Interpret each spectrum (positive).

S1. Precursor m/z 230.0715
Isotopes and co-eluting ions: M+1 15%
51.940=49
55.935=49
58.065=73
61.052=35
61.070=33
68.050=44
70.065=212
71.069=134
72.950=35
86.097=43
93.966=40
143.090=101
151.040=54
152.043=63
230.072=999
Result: Fragments with one fitting formula: 58.065 C3H8N+. tR 1.0 min. Energy setting: 60.

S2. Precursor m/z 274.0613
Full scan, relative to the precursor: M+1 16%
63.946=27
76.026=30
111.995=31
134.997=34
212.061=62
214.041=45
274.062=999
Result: Composition C9H14NaO8+; not identified further. The selected precursor is its M+1 isotope peak. tR 1.3 min. Energy setting: 60.

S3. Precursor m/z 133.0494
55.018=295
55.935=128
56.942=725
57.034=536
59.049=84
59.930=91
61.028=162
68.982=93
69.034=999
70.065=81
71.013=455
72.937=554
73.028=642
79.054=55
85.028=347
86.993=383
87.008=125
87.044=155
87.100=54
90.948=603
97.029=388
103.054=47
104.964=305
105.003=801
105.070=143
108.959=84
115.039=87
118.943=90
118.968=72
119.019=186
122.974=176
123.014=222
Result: Composition C5H9O4+; not identified further. The spectrum may be mixed. tR 1.6 min. Energy setting: 60.

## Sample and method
Sample origin: Cormus domestica
Instrument: Thermo Q Exactive Orbitrap
Extract: ethanol:water 4:1
Material: fruit
Time: T2 (ripening stage 2)
Method: positive mode, data-dependent top5 MS2
Run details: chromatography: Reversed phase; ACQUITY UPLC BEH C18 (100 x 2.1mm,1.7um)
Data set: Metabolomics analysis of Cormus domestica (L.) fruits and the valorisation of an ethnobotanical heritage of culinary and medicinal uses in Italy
